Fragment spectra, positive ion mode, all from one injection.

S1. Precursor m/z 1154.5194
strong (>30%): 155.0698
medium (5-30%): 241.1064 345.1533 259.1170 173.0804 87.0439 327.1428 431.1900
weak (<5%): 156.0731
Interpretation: C52H84NO27+; most likely C52H80O27 as [M+NH4]+. No structure assigned. Class: Carboxylic acids and derivatives. Estimated probability 0.88. Elutes at 402 s.
Peak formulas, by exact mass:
  87.0439 C4H7O2+
  155.0698 C8H11O3+
  173.0804 C8H13O4+
  241.1064 C12H17O5+
  259.1170 C12H19O6+
  327.1428 C16H23O7+
  345.1533 C16H25O8+
  431.1900 C20H31O10+
Chance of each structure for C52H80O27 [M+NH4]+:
  CC(O)CC(=O)OC(C)CC(=O)OC(C)CC(=O)OC(C)CC(=O)OC(C)CC(=O)OC(C)CC(=O)OC(C)CC(=O)OC(C)CC(=O)OC(C)CC(=O)OC(C)CC(=O)OC(C)CC(=O)OC(C)CC(=O)OC(C)CC(=O)O (in silico) (19%)
  something else (81%)

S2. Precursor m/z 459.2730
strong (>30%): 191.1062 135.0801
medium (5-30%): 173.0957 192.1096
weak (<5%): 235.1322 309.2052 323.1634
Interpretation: Likely CCCCOCCOCC(O)COc1ccc(C(C)(C)c2ccc(OCC3CO3)cc2)cc1 (C27H38O6, [M+H]+). Estimated probability 0.71. Elutes at 404 s.
Peak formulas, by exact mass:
  135.0801 C9H11O+
  173.0957 C12H13O+
  191.1062 C12H15O2+ (piece *C(C)(C)c1ccc(OCC2CO2)cc1)
  235.1322 C14H19O3+
  309.2052 C18H29O4+ (piece *C(C)(C)c1ccc(OCC(O)COCCOCCCC)cc1)
Chance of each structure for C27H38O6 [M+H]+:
  CCCCOCCOCC(O)COc1ccc(C(C)(C)c2ccc(OCC3CO3)cc2)cc1 (71%)
  something else (29%)

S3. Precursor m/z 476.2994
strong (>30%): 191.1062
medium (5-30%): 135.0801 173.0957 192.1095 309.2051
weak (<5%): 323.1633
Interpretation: Likely CCCCOCCOCC(O)COc1ccc(C(C)(C)c2ccc(OCC3CO3)cc2)cc1 (C27H38O6, [M+NH4]+). Class: Benzene and substituted derivatives. Estimated probability 0.78. Elutes at 404 s.
Peak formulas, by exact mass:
  135.0801 C9H11O+
  173.0957 C12H13O+
  191.1062 C12H15O2+ (piece *C(C)(C)c1ccc(OCC2CO2)cc1)
  309.2051 C18H29O4+ (piece *C(C)(C)c1ccc(OCC(O)COCCOCCCC)cc1)
Chance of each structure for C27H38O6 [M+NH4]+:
  CCCCOCCOCC(O)COc1ccc(C(C)(C)c2ccc(OCC3CO3)cc2)cc1 (78%)
  something else (22%)

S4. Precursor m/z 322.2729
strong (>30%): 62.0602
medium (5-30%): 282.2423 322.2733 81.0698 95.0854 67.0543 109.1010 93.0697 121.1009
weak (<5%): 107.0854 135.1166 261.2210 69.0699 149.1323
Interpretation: Tentatively the lipid NAE 18:3 (C20H35NO2, [M+H]+). Estimated probability 0.97. Elutes at 406 s.
Peak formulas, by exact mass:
  62.0602 C2H8NO+
  67.0543 C5H7+
  81.0698 C6H9+
  93.0697 C7H9+
  95.0854 C7H11+
  107.0854 C8H11+
  109.1010 C8H13+
  135.1166 C10H15+
  261.2210 C18H29O+ (C2H7NO lost)
  282.2423 C17H32NO2+ (C3H4 lost)
  322.2733 C20H36NO2+ precursor

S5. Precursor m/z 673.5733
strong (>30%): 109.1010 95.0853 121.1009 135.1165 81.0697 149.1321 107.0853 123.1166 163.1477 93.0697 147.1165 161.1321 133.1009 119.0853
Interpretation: Ranked ion formulas (unconfirmed): C43H77O5+ (score 0.61, explains 100%). If right, neutral C43H76O5, [M+H]+. Under C43H77O5+: fragments: 163.1477 C12H19+, 161.1321 C12H17+, 149.1321 C11H17+, 147.1165 C11H15+, 135.1165 C10H15+, 133.1009 C10H13+, 123.1166 C9H15+, 119.0853 C9H11+, 109.1010 C8H13+, 107.0853 C8H11+, 95.0853 C7H11+, 93.0697 C7H9+, 81.0697 C6H9+. Elutes at 407 s.

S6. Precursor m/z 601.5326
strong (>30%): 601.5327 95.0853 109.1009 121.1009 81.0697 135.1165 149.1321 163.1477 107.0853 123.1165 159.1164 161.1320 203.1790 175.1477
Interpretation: Ranked ion formulas (unconfirmed): C43H69O+ (score 0.88, explains 100%). If right, neutral C43H68O, [M+H]+. Under C43H69O+: fragments: 203.1790 C15H23+, 175.1477 C13H19+, 163.1477 C12H19+, 161.1320 C12H17+, 159.1164 C12H15+, 149.1321 C11H17+, 135.1165 C10H15+, 123.1165 C9H15+, 109.1009 C8H13+, 107.0853 C8H11+, 95.0853 C7H11+, 81.0697 C6H9+. Elutes at 407 s.

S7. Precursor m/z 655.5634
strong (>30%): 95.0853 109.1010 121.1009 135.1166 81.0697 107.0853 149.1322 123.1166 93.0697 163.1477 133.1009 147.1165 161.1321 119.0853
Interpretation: Ranked ion formulas (unconfirmed): C43H75O4+ (score 0.84, explains 100%). If right, neutral C43H74O4, [M+H]+. Under C43H75O4+: assigned ions: 163.1477 C12H19+, 161.1321 C12H17+, 149.1322 C11H17+, 147.1165 C11H15+, 135.1166 C10H15+, 133.1009 C10H13+, 123.1166 C9H15+, 119.0853 C9H11+, 109.1010 C8H13+, 107.0853 C8H11+, 95.0853 C7H11+, 93.0697 C7H9+, 81.0697 C6H9+. Elutes at 407 s.

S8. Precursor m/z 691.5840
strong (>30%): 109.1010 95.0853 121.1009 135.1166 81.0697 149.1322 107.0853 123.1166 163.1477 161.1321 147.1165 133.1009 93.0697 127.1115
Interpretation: Ranked ion formulas (unconfirmed): C43H79O6+ (score 0.66, explains 100%). If right, neutral C43H78O6, [M+H]+. Under C43H79O6+: assigned ions: 163.1477 C12H19+, 161.1321 C12H17+, 149.1322 C11H17+, 147.1165 C11H15+, 135.1166 C10H15+, 133.1009 C10H13+, 127.1115 C8H15O+, 123.1166 C9H15+, 109.1010 C8H13+, 107.0853 C8H11+, 95.0853 C7H11+, 93.0697 C7H9+, 81.0697 C6H9+. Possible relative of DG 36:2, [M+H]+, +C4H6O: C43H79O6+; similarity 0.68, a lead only. Elutes at 408 s.

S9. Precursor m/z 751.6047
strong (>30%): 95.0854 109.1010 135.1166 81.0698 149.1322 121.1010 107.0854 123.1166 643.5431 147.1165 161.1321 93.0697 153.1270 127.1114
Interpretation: Fragments with one fitting formula: 161.1321 C12H17+, 153.1270 C10H17O+, 149.1322 C11H17+, 147.1165 C11H15+, 135.1166 C10H15+, 127.1114 C8H15O+, 123.1166 C9H15+, 109.1010 C8H13+, 107.0854 C8H11+, 95.0854 C7H11+, 93.0697 C7H9+, 81.0698 C6H9+. Elutes at 413 s.

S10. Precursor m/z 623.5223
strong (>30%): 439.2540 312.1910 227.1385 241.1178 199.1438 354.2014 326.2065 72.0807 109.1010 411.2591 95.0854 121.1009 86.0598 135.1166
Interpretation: Fragments with one fitting formula: 135.1166 C10H15+, 109.1010 C8H13+, 95.0854 C7H11+, 86.0598 C4H8NO+, 72.0807 C4H10N+. Elutes at 413 s.

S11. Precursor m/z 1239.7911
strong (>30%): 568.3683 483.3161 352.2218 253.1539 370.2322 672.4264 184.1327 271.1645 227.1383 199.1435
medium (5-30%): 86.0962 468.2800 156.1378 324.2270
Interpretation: Fragments with one fitting formula: 156.1378 C9H18NO+, 86.0962 C5H12N+. Elutes at 414 s.

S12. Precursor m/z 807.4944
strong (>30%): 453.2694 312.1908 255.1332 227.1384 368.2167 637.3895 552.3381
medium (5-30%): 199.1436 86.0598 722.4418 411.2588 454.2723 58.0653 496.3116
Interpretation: Fragments with one fitting formula: 86.0598 C4H8NO+, 58.0653 C3H8N+. Elutes at 414 s.

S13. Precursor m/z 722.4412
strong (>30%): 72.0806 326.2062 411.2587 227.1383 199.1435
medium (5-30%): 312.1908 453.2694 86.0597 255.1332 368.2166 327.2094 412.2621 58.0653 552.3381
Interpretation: Tentative composition C35H60N7O9+. Estimated probability 0.51. Elutes at 414 s.
Peak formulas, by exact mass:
  58.0653 C3H8N+
  72.0806 C4H10N+
  86.0597 C4H8NO+
  199.1435 C10H19N2O2+
  227.1383 C11H19N2O3+
  255.1332 C12H19N2O4+
  312.1908 C15H26N3O4+
  326.2062 C16H28N3O4+
  368.2166 C18H30N3O5+
  453.2694 C22H37N4O6+
  552.3381 C27H46N5O7+

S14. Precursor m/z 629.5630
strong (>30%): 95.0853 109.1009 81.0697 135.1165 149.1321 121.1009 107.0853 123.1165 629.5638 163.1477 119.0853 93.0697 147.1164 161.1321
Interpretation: Ranked ion formulas (unconfirmed): C45H73O+ (score 0.83, explains 100%). If right, neutral C45H72O, [M+H]+. Under C45H73O+: main product ions: 163.1477 C12H19+, 161.1321 C12H17+, 149.1321 C11H17+, 147.1164 C11H15+, 135.1165 C10H15+, 123.1165 C9H15+, 119.0853 C9H11+, 109.1009 C8H13+, 107.0853 C8H11+, 95.0853 C7H11+, 93.0697 C7H9+, 81.0697 C6H9+. Elutes at 415 s.

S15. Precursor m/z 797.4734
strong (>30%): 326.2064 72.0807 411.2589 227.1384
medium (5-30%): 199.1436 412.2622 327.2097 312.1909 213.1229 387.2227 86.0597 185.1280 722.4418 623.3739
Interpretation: Fragments with one fitting formula: 86.0597 C4H8NO+, 72.0807 C4H10N+. Elutes at 415 s.

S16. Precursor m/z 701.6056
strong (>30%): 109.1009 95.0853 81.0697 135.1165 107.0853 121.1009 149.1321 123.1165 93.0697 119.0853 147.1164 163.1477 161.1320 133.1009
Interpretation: Ranked ion formulas (unconfirmed): C45H81O5+ (score 0.87, explains 100%). If right, neutral C45H80O5, [M+H]+. Under C45H81O5+: peaks explained: 163.1477 C12H19+, 161.1320 C12H17+, 149.1321 C11H17+, 147.1164 C11H15+, 135.1165 C10H15+, 133.1009 C10H13+, 123.1165 C9H15+, 119.0853 C9H11+, 109.1009 C8H13+, 107.0853 C8H11+, 95.0853 C7H11+, 93.0697 C7H9+, 81.0697 C6H9+. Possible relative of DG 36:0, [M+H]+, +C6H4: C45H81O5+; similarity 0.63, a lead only. Elutes at 416 s.

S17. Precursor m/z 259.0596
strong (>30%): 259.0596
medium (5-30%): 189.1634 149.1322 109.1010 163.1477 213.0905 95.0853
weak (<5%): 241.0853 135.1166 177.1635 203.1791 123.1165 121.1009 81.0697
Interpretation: Unknown. Elutes at 417 s.

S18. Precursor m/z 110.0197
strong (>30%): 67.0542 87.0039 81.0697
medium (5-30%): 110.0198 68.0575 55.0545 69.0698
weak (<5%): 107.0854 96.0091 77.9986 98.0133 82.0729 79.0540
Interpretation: No annotation. Elutes at 418 s.

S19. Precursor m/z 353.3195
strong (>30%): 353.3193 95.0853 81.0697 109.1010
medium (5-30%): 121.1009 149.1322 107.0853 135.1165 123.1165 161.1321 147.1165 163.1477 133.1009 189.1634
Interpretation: Tentative composition C26H41+. Estimated probability 0.78. Elutes at 418 s.
Peak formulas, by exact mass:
  81.0697 C6H9+
  95.0853 C7H11+
  107.0853 C8H11+
  109.1010 C8H13+
  123.1165 C9H15+
  133.1009 C10H13+
  135.1165 C10H15+
  147.1165 C11H15+
  149.1322 C11H17+
  161.1321 C12H17+
  163.1477 C12H19+
  189.1634 C14H21+
  353.3193 C26H41+ precursor

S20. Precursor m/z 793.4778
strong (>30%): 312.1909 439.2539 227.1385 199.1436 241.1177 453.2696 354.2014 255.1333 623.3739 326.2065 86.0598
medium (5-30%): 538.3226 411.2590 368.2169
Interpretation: Fragments with one fitting formula: 86.0598 C4H8NO+. Elutes at 419 s.

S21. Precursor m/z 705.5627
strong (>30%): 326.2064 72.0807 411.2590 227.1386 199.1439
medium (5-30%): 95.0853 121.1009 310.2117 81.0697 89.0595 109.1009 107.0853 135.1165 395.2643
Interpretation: Fragments with one fitting formula: 135.1165 C10H15+, 109.1009 C8H13+, 107.0853 C8H11+, 95.0853 C7H11+, 89.0595 C4H9O2+, 81.0697 C6H9+, 72.0807 C4H10N+. Elutes at 420 s.

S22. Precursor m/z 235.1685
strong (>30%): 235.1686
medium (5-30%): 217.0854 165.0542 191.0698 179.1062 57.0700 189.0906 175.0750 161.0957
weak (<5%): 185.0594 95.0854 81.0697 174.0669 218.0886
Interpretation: C15H23O2+; most likely C15H22O2 as [M+H]+. No structure assigned. Elutes at 423 s.

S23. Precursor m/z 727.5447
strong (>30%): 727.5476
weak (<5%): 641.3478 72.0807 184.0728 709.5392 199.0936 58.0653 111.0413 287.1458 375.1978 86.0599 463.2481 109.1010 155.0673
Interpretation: Fragments with one fitting formula: 109.1010 C8H13+, 86.0599 C4H8NO+, 72.0807 C4H10N+, 58.0653 C3H8N+. Elutes at 423 s.

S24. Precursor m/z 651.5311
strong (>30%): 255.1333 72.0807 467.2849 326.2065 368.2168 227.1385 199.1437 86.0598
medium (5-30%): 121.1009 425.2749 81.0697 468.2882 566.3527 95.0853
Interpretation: Fragments with one fitting formula: 95.0853 C7H11+, 86.0598 C4H8NO+, 81.0697 C6H9+, 72.0807 C4H10N+. Elutes at 423 s.

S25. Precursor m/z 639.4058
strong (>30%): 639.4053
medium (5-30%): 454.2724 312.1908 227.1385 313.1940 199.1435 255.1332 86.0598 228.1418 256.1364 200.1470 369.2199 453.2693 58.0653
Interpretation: Tentative composition C33H60NaO10+. A better scan would help confirm this. Elutes at 424 s.

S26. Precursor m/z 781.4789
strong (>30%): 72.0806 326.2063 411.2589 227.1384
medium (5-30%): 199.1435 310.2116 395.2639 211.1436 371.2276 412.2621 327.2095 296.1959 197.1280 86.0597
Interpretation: C37H65N8O10+; most likely C37H64N8O10 as [M+H]+. No structure assigned. A better scan would help confirm this. Estimated probability 0.72. Elutes at 430 s.
Peak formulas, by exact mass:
  72.0806 C4H10N+
  86.0597 C4H8NO+
  197.1280 C10H17N2O2+
  199.1435 C10H19N2O2+
  211.1436 C11H19N2O2+
  227.1384 C11H19N2O3+
  296.1959 C15H26N3O3+
  310.2116 C16H28N3O3+
  326.2063 C16H28N3O4+

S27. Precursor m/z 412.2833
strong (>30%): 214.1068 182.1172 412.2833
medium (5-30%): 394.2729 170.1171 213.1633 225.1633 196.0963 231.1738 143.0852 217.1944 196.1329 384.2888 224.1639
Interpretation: The ion is C26H38NO3+. Class: Prenol lipids. Estimated probability 0.99. Elutes at 431 s.
Peak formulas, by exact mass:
  143.0852 C11H11+
  170.1171 C9H16NO2+
  182.1172 C10H16NO2+
  196.0963 C10H14NO3+
  196.1329 C11H18NO2+
  213.1633 C16H21+
  217.1944 C16H25+
  224.1639 C13H22NO2+
  225.1633 C17H21+
  231.1738 C16H23O+
  384.2888 C25H38NO2+ (CO lost)
  394.2729 C26H36NO2+ (H2O lost)
  412.2833 C26H38NO3+ precursor

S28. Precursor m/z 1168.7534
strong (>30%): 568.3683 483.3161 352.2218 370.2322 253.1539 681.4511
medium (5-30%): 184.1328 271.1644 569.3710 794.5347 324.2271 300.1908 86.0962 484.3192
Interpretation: Fragments with one fitting formula: 86.0962 C5H12N+. Elutes at 434 s.

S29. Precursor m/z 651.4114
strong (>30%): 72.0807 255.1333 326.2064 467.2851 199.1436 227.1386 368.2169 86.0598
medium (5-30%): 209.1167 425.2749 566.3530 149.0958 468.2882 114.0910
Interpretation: Possibly a dimer of the ion at 326.2064. Fragments with one fitting formula: 149.0958 C10H13O+, 114.0910 C6H12NO+, 86.0598 C4H8NO+, 72.0807 C4H10N+. Elutes at 435 s.

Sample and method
Organism: Alternaria
MS platform: Q Exactive
Study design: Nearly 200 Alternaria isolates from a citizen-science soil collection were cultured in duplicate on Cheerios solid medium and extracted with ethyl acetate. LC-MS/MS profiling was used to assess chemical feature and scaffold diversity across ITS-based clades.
Material: fungal culture extract
Extract: ethyl acetate
Time: 3 weeks
Method: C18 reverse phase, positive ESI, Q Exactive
Title: Chemical and Genetic Fungal Diversity
Keywords: LCMS, ALTERNARIA
